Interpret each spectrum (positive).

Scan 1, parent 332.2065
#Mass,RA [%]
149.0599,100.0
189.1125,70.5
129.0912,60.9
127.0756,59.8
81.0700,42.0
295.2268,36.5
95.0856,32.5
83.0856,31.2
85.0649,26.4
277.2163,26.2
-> Likely formula C16H26O6 ([M+NH4]+, ion C16H30NO6+). Observed at 4.1 min.
Peaks: 189.1125 C9H17O4+ loss of C7H13NO2; 149.0599 C9H9O2+ loss of C7H21NO4; 129.0912 C7H13O2+; 127.0756 C7H11O2+; 95.0856 C7H11+; 85.0649 C5H9O+; 83.0856 C6H11+; 81.0700 C6H9+

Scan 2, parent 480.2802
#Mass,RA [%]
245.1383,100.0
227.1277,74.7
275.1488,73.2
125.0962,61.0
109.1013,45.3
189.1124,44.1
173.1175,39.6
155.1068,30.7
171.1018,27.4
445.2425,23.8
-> Tentative composition C22H42NO10+. Observed at 3.8 min.
Peaks: 445.2425 C22H37O9+ loss of H2O + NH3; 275.1488 C13H23O6+; 245.1383 C12H21O5+; 227.1277 C12H19O4+; 189.1124 C9H17O4+; 173.1175 C9H17O3+; 171.1018 C9H15O3+; 155.1068 C9H15O2+; 125.0962 C8H13O+; 109.1013 C8H13+

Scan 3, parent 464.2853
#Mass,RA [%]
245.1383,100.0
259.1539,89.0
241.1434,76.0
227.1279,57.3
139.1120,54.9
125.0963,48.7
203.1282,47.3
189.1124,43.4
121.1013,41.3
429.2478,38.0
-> Tentative composition C22H42NO9+. Observed at 4.2 min.
Peaks: 429.2478 C22H37O8+ loss of H2O + NH3; 259.1539 C13H23O5+; 245.1383 C12H21O5+; 241.1434 C13H21O4+; 227.1279 C12H19O4+; 203.1282 C10H19O4+; 189.1124 C9H17O4+; 139.1120 C9H15O+; 125.0963 C8H13O+; 121.1013 C9H13+

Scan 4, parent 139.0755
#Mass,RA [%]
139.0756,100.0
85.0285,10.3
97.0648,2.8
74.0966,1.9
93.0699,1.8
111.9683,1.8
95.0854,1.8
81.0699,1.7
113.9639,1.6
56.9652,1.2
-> Tentative composition C8H11O2+. This spectrum alone may not be enough to confirm it. Observed at 3.2 min.
Peaks: 139.0756 C8H11O2+ (precursor); 97.0648 C6H9O+ loss of C2H2O; 95.0854 C7H11+ loss of CO2; 93.0699 C7H9+ loss of CH2O2; 85.0285 C4H5O2+ loss of C4H6; 81.0699 C6H9+ loss of C2H2O2
Possible structures for C8H10O2 [M+H]+ (probability): 2-Acetyl-3,5-dimethylfuran, CC(=O)c1oc(C)cc1C: 0.07; 3-Acetyl-2,5-dimethylfuran, CC(=O)c1cc(C)oc1C: 0.05; 1-(4,5-dimethylfuran-2-yl)ethanone, CC(=O)c1cc(C)c(C)o1: 0.03; something else: 0.85

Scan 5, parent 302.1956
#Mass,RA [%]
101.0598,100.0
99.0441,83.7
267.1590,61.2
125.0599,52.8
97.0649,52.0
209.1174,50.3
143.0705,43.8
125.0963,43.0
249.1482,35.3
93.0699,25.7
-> Tentative composition C15H28NO5+. Observed at 3.2 min.
Peaks: 267.1590 C15H23O4+ loss of H2O + NH3; 249.1482 C15H21O3+ loss of 2 H2O + NH3; 209.1174 C12H17O3+ loss of C3H11NO2; 143.0705 C7H11O3+ loss of C8H17NO2; 125.0963 C8H13O+ loss of C7H15NO4; 125.0599 C7H9O2+ loss of C8H19NO3; 101.0598 C5H9O2+; 99.0441 C5H7O2+; 97.0649 C6H9O+; 93.0699 C7H9+

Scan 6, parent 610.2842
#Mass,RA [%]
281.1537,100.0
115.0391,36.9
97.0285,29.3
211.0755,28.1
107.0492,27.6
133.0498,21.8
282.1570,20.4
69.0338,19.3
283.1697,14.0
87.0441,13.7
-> Tentatively Aceroside III, OCC1(O)COC(OCC2OC(OC3CCCCc4ccc(O)c(c4)Oc4ccc(cc4)CC3)C(O)C(O)C2O)C1O or a related isomer (C30H40O12, [M+NH4]+). Observed at 3.4 min.
Peaks: 283.1697 C19H23O2+; 281.1537 C19H21O2+; 211.0755 C14H11O2+; 133.0498 C5H9O4+; 115.0391 C5H7O3+; 107.0492 C7H7O+; 97.0285 C5H5O2+; 87.0441 C4H7O2+; 69.0338 C4H5O+
Possible structures for C30H40O12 [M+NH4]+ (probability): Aceroside III, OCC1(O)COC(OCC2OC(OC3CCCCc4ccc(O)c(c4)Oc4ccc(cc4)CC3)C(O)C(O)C2O)C1O: 0.34; OCC1(O)COC(OCC2OC(OC3CCCCc4ccc(O)c(c4)Oc4cccc(c4)CC3)C(O)C(O)C2O)C1O: 0.13; something else: 0.53

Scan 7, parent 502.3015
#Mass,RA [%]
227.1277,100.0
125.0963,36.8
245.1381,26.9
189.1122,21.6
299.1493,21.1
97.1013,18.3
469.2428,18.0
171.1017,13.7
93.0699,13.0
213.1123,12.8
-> Ranked ion formulas (unconfirmed): C25H44NO9+, score 0.62. Under C25H44NO9+: assigned ions: 299.1493 C15H23O6+, 245.1381 C12H21O5+, 227.1277 C12H19O4+, 213.1123 C11H17O4+, 189.1122 C9H17O4+, 171.1017 C9H15O3+, 125.0963 C8H13O+, 97.1013 C7H13+, 93.0699 C7H9+. Observed at 4.2 min.

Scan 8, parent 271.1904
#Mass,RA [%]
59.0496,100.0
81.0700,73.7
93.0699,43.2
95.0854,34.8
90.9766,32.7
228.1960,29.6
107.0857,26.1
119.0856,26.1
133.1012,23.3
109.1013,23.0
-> Likely formula C15H26O4 ([M+H]+, ion C15H27O4+). Observed at 4.2 min.
Peaks: 133.1012 C10H13+ loss of C5H14O4; 119.0856 C9H11+ loss of C6H16O4; 109.1013 C8H13+ loss of C7H14O4; 107.0857 C8H11+ loss of C7H16O4; 95.0854 C7H11+ loss of C8H16O4; 93.0699 C7H9+ loss of C8H18O4; 81.0700 C6H9+ loss of C9H18O4; 59.0496 C3H7O+

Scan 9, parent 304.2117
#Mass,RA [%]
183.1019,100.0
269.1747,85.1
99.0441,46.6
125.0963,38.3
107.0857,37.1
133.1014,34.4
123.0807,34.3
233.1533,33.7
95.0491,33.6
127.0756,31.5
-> Likely formula C15H26O5 ([M+NH4]+, ion C15H30NO5+). Observed at 3.4 min.
Peaks: 269.1747 C15H25O4+ loss of H2O + NH3; 233.1533 C15H21O2+ loss of H9NO3; 133.1014 C10H13+ loss of C5H17NO5; 127.0756 C7H11O2+ loss of C8H19NO3; 125.0963 C8H13O+ loss of C7H17NO4; 123.0807 C8H11O+ loss of C7H19NO4; 107.0857 C8H11+ loss of C7H19NO5; 99.0441 C5H7O2+; 95.0491 C6H7O+

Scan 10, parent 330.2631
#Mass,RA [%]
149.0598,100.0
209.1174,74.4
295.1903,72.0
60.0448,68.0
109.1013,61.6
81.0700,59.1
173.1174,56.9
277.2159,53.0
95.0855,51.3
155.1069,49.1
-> Tentative composition C18H36NO4+. Observed at 3.9 min.
Peaks: 277.2159 C18H29O2+ loss of 2 H2O + NH3; 173.1174 C9H17O3+ loss of C9H19NO; 155.1069 C9H15O2+ loss of C9H21NO2; 149.0598 C9H9O2+ loss of C9H27NO2; 109.1013 C8H13+; 95.0855 C7H11+; 81.0700 C6H9+; 60.0448 C2H6NO+

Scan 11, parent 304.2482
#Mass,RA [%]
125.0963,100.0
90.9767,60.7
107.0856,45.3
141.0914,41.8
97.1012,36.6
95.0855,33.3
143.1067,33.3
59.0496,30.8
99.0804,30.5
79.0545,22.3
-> By mass alone: 143.1067 C8H15O2+, 99.0804 C6H11O+, 97.1012 C7H13+, 95.0855 C7H11+, 79.0545 C6H7+, 59.0496 C3H7O+. Observed at 4.2 min.

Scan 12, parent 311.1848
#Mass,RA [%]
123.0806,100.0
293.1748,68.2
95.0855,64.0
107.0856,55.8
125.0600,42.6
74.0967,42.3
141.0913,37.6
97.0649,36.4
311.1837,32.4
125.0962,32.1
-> Likely formula C17H26O5 ([M+H]+, ion C17H27O5+). Observed at 4.0 min.
Peaks: 311.1837 C17H27O5+ (precursor); 293.1748 C17H25O4+ loss of H2O; 141.0913 C8H13O2+ loss of C9H14O3; 125.0962 C8H13O+ loss of C9H14O4; 125.0600 C7H9O2+ loss of C10H18O3; 123.0806 C8H11O+ loss of C9H16O4; 107.0856 C8H11+; 97.0649 C6H9O+; 95.0855 C7H11+

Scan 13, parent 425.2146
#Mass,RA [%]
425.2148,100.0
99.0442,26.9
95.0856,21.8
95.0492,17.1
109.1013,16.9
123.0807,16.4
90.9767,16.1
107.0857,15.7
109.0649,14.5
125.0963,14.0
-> Tentative composition C20H34NaO8+. Observed at 4.0 min.
Peaks: 425.2148 C20H34NaO8+ (precursor); 125.0963 C8H13O+; 123.0807 C8H11O+; 109.1013 C8H13+; 109.0649 C7H9O+; 107.0857 C8H11+; 99.0442 C5H7O2+; 95.0856 C7H11+; 95.0492 C6H7O+

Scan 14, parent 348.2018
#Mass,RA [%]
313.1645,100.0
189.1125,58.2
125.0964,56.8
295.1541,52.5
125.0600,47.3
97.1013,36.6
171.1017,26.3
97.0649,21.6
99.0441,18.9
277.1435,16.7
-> Tentative composition C16H30NO7+. Observed at 3.4 min.
Peaks: 313.1645 C16H25O6+ loss of H2O + NH3; 295.1541 C16H23O5+ loss of 2 H2O + NH3; 277.1435 C16H21O4+ loss of H9NO3; 189.1125 C9H17O4+ loss of C7H13NO3; 171.1017 C9H15O3+ loss of C7H15NO4; 125.0964 C8H13O+; 125.0600 C7H9O2+; 99.0441 C5H7O2+; 97.1013 C7H13+; 97.0649 C6H9O+

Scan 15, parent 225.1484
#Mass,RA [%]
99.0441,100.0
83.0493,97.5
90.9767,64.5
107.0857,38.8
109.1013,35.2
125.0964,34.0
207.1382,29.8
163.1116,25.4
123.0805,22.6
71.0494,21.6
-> The ion is C13H21O3+. A better scan would help confirm this. Observed at 3.6 min.
Peaks: 207.1382 C13H19O2+ loss of H2O; 163.1116 C11H15O+ loss of C2H6O2; 125.0964 C8H13O+ loss of C5H8O2; 123.0805 C8H11O+ loss of C5H10O2; 109.1013 C8H13+ loss of C5H8O3; 107.0857 C8H11+ loss of C5H10O3; 99.0441 C5H7O2+ loss of C8H14O; 83.0493 C5H7O+ loss of C8H14O2; 71.0494 C4H7O+ loss of C9H14O2

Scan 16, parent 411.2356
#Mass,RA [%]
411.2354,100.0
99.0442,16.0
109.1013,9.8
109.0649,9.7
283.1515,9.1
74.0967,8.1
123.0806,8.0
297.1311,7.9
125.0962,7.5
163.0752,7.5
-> By mass alone: 125.0962 C8H13O+, 123.0806 C8H11O+, 109.1013 C8H13+, 109.0649 C7H9O+, 99.0442 C5H7O2+, 74.0967 C4H12N+. Observed at 4.1 min.

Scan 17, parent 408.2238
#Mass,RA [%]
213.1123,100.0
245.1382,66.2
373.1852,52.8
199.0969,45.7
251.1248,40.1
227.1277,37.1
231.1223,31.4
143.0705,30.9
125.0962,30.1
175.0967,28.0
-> Tentative composition C18H34NO9+. Observed at 3.5 min.
Peaks: 373.1852 C18H29O8+ loss of H2O + NH3; 245.1382 C12H21O5+ loss of C6H13NO4; 231.1223 C11H19O5+ loss of C7H15NO4; 227.1277 C12H19O4+ loss of C6H15NO5; 213.1123 C11H17O4+ loss of C7H17NO5; 199.0969 C10H15O4+; 175.0967 C8H15O4+; 143.0705 C7H11O3+; 125.0962 C8H13O+

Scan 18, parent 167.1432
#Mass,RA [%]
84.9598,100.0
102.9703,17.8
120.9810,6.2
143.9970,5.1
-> Likely formula C11H18O ([M+H]+, ion C11H19O+). Some main peaks are unassigned, so the spectrum may be mixed. Observed at 3.9 min.

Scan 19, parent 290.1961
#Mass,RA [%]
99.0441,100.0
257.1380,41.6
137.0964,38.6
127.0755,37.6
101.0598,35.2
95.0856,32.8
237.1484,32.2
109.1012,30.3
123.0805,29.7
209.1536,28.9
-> Likely formula C14H24O5 ([M+NH4]+, ion C14H28NO5+). Observed at 3.1 min.
Peaks: 237.1484 C14H21O3+ loss of 2 H2O + NH3; 209.1536 C13H21O2+ loss of CH7NO3; 137.0964 C9H13O+ loss of C5H15NO4; 127.0755 C7H11O2+ loss of C7H17NO3; 123.0805 C8H11O+ loss of C6H17NO4; 109.1012 C8H13+ loss of C6H15NO5; 101.0598 C5H9O2+ loss of C9H19NO3; 99.0441 C5H7O2+ loss of C9H21NO3; 95.0856 C7H11+ loss of C7H17NO5

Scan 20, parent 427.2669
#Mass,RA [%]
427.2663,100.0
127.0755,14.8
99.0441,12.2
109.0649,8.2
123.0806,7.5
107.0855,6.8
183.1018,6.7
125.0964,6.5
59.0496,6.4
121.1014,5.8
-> Tentative composition C21H40NaO7+. This ion alone may not settle the call. Observed at 3.7 min.
Peaks: 427.2663 C21H40NaO7+ (precursor); 183.1018 C10H15O3+; 127.0755 C7H11O2+; 125.0964 C8H13O+; 123.0806 C8H11O+; 121.1014 C9H13+; 109.0649 C7H9O+; 107.0855 C8H11+; 99.0441 C5H7O2+; 59.0496 C3H7O+

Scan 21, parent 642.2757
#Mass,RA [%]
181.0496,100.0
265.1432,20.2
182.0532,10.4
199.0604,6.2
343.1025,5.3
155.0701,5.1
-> Tentatively COc1cc(C(=O)OCC2OC(OC3CC4(C)COC(C)(C3)C4(O)C=CC(C)=CC(=O)O)C(O)C(O)C2O)cc(OC)c1O or a related isomer (C30H40O14, [M+NH4]+). Observed at 3.2 min.
Peaks: 343.1025 C15H19O9+; 265.1432 C15H21O4+; 199.0604 C9H11O5+; 181.0496 C9H9O4+; 155.0701 C8H11O3+
Possible structures for C30H40O14 [M+NH4]+ (probability): COc1cc(C(=O)OCC2OC(OC3CC4(C)COC(C)(C3)C4(O)C=CC(C)=CC(=O)O)C(O)C(O)C2O)cc(OC)c1O: 0.57; something else: 0.43

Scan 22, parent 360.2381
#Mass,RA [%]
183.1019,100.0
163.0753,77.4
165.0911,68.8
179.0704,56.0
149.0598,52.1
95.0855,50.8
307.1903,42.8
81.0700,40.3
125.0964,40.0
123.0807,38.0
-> Tentative composition C18H34NO6+. Observed at 4.2 min.
Peaks: 307.1903 C18H27O4+ loss of 2 H2O + NH3; 183.1019 C10H15O3+ loss of C8H19NO3; 179.0704 C10H11O3+ loss of C8H23NO3; 165.0911 C10H13O2+ loss of C8H21NO4; 163.0753 C10H11O2+ loss of C8H23NO4; 149.0598 C9H9O2+; 125.0964 C8H13O+; 123.0807 C8H11O+; 95.0855 C7H11+; 81.0700 C6H9+

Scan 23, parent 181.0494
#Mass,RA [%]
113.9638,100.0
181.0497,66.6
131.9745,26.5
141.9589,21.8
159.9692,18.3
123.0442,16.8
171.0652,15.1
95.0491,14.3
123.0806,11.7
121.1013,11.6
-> The ion is C9H9O4+. Some main peaks are unassigned, so the spectrum may be mixed. Observed at 3.1 min.

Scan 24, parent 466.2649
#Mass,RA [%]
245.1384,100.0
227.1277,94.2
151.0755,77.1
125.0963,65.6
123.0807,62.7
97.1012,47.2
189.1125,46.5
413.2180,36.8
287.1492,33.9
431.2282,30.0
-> Tentative composition C21H40NO10+. Observed at 3.6 min.
Peaks: 431.2282 C21H35O9+ loss of H2O + NH3; 413.2180 C21H33O8+ loss of 2 H2O + NH3; 287.1492 C14H23O6+ loss of C7H17NO4; 245.1384 C12H21O5+; 227.1277 C12H19O4+; 189.1125 C9H17O4+; 151.0755 C9H11O2+; 125.0963 C8H13O+; 123.0807 C8H11O+; 97.1012 C7H13+

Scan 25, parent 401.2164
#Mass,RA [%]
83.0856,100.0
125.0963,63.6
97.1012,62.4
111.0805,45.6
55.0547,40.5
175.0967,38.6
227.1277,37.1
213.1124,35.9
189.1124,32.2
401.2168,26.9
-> Tentative composition C20H33O8+. Observed at 3.8 min.
Peaks: 401.2168 C20H33O8+ (precursor); 227.1277 C12H19O4+ loss of C8H14O4; 213.1124 C11H17O4+ loss of C9H16O4; 189.1124 C9H17O4+; 175.0967 C8H15O4+; 125.0963 C8H13O+; 111.0805 C7H11O+; 97.1012 C7H13+; 83.0856 C6H11+; 55.0547 C4H7+

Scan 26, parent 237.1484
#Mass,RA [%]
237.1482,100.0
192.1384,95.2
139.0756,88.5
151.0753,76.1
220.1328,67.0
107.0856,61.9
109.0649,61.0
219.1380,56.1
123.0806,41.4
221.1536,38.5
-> Likely formula C14H20O3 ([M+H]+, ion C14H21O3+). Observed at 3.4 min.
Peaks: 237.1482 C14H21O3+ (precursor); 219.1380 C14H19O2+ loss of H2O; 151.0753 C9H11O2+ loss of C5H10O; 139.0756 C8H11O2+ loss of C6H10O; 123.0806 C8H11O+ loss of C6H10O2; 109.0649 C7H9O+ loss of C7H12O2; 107.0856 C8H11+ loss of C6H10O3

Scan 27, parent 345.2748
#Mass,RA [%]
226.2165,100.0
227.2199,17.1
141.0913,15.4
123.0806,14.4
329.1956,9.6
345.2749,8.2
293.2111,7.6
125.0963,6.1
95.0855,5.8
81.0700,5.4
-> By mass alone: 141.0913 C8H13O2+, 125.0963 C8H13O+, 123.0806 C8H11O+, 95.0855 C7H11+, 81.0700 C6H9+. Ranked ion formulas (unconfirmed): C18H37N2O4+, score 0.33. Observed at 4.2 min.

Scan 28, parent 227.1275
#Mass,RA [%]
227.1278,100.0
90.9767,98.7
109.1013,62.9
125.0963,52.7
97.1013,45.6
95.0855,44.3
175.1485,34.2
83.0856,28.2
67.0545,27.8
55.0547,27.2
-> Likely formula C12H18O4 ([M+H]+, ion C12H19O4+). Observed at 4.0 min.
Peaks: 227.1278 C12H19O4+ (precursor); 125.0963 C8H13O+ loss of C4H6O3; 109.1013 C8H13+ loss of C4H6O4; 97.1013 C7H13+ loss of C5H6O4; 95.0855 C7H11+ loss of C5H8O4; 83.0856 C6H11+ loss of C6H8O4; 67.0545 C5H7+ loss of C7H12O4; 55.0547 C4H7+ loss of C8H12O4

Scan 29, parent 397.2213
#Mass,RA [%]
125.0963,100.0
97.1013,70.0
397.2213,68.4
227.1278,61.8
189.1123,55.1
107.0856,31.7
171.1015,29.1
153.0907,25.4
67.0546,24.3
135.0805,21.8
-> Tentative composition C21H33O7+. This ion alone may not settle the call. Observed at 4.0 min.
Peaks: 397.2213 C21H33O7+ (precursor); 227.1278 C12H19O4+ loss of C9H14O3; 189.1123 C9H17O4+; 171.1015 C9H15O3+; 153.0907 C9H13O2+; 135.0805 C9H11O+; 125.0963 C8H13O+; 107.0856 C8H11+; 97.1013 C7H13+; 67.0546 C5H7+

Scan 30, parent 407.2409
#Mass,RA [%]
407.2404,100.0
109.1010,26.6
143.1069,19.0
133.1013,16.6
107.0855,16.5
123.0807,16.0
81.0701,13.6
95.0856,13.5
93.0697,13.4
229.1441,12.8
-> By mass alone: 143.1069 C8H15O2+, 133.1013 C10H13+, 123.0807 C8H11O+, 109.1010 C8H13+, 107.0855 C8H11+, 95.0856 C7H11+, 93.0697 C7H9+, 81.0701 C6H9+. Observed at 4.0 min.

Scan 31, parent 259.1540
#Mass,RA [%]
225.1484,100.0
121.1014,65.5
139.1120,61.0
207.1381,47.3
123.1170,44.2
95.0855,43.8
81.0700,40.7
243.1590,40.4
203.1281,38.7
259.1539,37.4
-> The ion is C13H23O5+. Observed at 3.2 min.
Peaks: 259.1539 C13H23O5+ (precursor); 203.1281 C10H19O4+ loss of C3H4O; 139.1120 C9H15O+ loss of C4H8O4; 123.1170 C9H15+ loss of C4H8O5; 121.1014 C9H13+ loss of C4H10O5; 95.0855 C7H11+ loss of C6H12O5; 81.0700 C6H9+ loss of C7H14O5

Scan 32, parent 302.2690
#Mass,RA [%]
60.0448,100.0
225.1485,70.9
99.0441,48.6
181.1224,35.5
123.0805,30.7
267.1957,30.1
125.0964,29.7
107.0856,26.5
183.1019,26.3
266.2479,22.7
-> Likely formula C17H35NO3 ([M+H]+, ion C17H36NO3+). A better scan would help confirm this. Observed at 4.1 min.
Peaks: 266.2479 C17H32NO+ loss of 2 H2O; 125.0964 C8H13O+ loss of C9H23NO2; 123.0805 C8H11O+ loss of C9H25NO2; 107.0856 C8H11+ loss of C9H25NO3; 99.0441 C5H7O2+; 60.0448 C2H6NO+

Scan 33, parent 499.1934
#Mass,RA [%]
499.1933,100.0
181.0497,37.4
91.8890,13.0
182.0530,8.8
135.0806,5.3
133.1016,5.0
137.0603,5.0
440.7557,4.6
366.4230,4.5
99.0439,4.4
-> Likely O=C(CCc1ccc(O)cc1)CC(CCc1ccc(O)cc1)OC1OC(CO)C(O)C(O)C1O or a close isomer (C25H32O9, [M+Na]+). This ion alone may not settle the call. Observed at 3.1 min.
Peaks: 499.1933 C25H32NaO9+ (precursor); 181.0497 C9H9O4+; 137.0603 C8H9O2+; 135.0806 C9H11O+; 133.1016 C10H13+; 99.0439 C5H7O2+

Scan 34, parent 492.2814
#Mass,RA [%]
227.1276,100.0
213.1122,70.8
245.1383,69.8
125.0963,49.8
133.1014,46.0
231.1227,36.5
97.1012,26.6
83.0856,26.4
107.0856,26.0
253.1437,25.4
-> Tentative composition C23H42NO10+. Observed at 3.9 min.
Peaks: 253.1437 C14H21O4+; 245.1383 C12H21O5+; 231.1227 C11H19O5+; 227.1276 C12H19O4+; 213.1122 C11H17O4+; 133.1014 C10H13+; 125.0963 C8H13O+; 107.0856 C8H11+; 97.1012 C7H13+; 83.0856 C6H11+

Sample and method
Source: Homo sapiens
MS platform: Q Exactive
Study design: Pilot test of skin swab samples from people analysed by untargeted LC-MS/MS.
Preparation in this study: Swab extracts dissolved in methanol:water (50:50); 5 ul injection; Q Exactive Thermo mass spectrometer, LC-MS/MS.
Method: Q Exactive, LC-MS/MS
Extract: methanol:water (50:50)
Material: skin swab
Data set: CMI Loreal pilot swab samples test
Repository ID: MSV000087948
